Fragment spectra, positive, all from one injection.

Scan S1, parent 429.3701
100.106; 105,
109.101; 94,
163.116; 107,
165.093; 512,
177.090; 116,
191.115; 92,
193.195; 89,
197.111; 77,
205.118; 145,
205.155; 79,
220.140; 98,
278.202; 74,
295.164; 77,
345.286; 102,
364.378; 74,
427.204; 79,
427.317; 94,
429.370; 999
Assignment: Composition C29H49O2+; not identified further. This scan alone may not settle the call. Retention 584 s.

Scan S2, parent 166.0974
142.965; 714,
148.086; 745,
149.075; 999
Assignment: C8H12N3O+; most likely C8H11N3O as [M+H]+. No structure assigned. Retention 596 s.

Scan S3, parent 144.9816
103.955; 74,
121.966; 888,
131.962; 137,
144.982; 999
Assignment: Likely inorganic or metal-containing ion. Estimated probability 0.80. Retention 596 s.

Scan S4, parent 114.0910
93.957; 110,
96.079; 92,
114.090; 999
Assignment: Composition C6H12NO+; not identified further. This scan alone may not settle the call. Retention 570 s.

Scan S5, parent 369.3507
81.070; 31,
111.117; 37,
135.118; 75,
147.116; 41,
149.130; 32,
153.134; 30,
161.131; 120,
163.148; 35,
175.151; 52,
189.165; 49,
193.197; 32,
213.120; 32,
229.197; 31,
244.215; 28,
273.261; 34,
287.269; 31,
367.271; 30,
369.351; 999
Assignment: Composition C27H45+; not identified further. Retention 576 s.

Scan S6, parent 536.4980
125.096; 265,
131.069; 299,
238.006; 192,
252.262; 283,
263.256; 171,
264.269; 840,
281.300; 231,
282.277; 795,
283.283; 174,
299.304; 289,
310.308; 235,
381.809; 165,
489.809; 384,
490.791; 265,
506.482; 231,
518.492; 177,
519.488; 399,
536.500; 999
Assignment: Composition C34H66NO3+; not identified further. This scan alone may not settle the call. Much of the strong signal is not assigned to this ion. Retention 573 s.

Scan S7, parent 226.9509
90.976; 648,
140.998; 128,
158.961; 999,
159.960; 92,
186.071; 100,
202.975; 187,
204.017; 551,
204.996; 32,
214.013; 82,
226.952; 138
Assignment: Likely inorganic or metal-containing ion. Estimated probability 0.80. Retention 596 s.

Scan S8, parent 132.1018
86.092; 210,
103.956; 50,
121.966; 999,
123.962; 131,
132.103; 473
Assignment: Composition C6H14NO2+; not identified further. This scan alone may not settle the call. Much of the strong signal is not assigned to this ion. Retention 584 s.

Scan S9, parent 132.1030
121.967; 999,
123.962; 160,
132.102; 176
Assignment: Ion formula probably C6H14NO2+. Much of the strong signal is not assigned to this ion. Retention 568 s.

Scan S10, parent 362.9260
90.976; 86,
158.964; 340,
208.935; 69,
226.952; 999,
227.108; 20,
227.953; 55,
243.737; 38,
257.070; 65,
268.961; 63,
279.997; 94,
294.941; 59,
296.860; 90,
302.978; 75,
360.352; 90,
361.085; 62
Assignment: Likely inorganic or metal-containing ion. Estimated probability 0.80. Retention 597 s.

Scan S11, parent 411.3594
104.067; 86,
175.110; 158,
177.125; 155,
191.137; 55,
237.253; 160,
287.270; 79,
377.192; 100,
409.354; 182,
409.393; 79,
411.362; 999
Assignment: Ion formula probably C29H47O+. This scan alone may not settle the call. Retention 583 s.

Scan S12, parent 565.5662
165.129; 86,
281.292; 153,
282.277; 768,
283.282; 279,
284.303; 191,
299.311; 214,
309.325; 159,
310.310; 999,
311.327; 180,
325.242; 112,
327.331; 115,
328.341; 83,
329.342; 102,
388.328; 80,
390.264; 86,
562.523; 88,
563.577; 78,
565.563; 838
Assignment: Ion formula probably C36H73N2O2+. Estimated probability 0.65. Retention 584 s.
Candidates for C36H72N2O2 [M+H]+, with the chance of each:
- N-[2-(hexadecanoylamino)ethyl]octadecanamide, CCCCCCCCCCCCCCCCCC(=O)NCCNC(=O)CCCCCCCCCCCCCCC: 0.33
- N-[4-(hexadecanoylamino)butyl]hexadecanamide, CCCCCCCCCCCCCCCC(=O)NCCCCNC(=O)CCCCCCCCCCCCCCC: 0.09
- something else: 0.58
Peak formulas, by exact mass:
- 282.277: C18H36NO+
- 309.325: C20H41N2+
- 310.310: C20H40NO+
- 329.342: C21H45O2+
- 565.563: C36H73N2O2+ precursor

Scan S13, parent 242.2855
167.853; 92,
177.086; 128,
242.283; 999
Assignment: Ion formula probably C16H36N+. This scan alone may not settle the call. Retention 593 s.

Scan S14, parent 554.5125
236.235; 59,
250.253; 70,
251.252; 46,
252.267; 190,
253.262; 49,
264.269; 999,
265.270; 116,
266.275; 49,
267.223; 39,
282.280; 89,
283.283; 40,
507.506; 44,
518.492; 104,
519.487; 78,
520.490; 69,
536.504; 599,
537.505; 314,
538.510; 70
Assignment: C34H68NO4+; most likely C34H67NO4 as [M+H]+. No structure assigned. This scan alone may not settle the call. Estimated probability 0.78. Retention 574 s.
Peak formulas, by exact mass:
- 236.235: C16H30N+
- 250.253: C17H32N+
- 252.267: C17H34N+
- 264.269: C18H34N+
- 282.280: C18H36NO+
- 518.492: C34H64NO2+
- 536.504: C34H66NO3+

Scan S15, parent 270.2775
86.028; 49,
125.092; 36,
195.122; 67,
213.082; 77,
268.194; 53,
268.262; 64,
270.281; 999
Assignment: Ion formula probably C17H36NO+. This scan alone may not settle the call. Retention 593 s.

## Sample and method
Organism or sample type: Homo sapiens
MS platform: maXis
Preparation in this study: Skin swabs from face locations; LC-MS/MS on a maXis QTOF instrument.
Material: facial skin swab
Time: day 14, 0 hours after use
Treatment: Colgate facial cleanser
Study: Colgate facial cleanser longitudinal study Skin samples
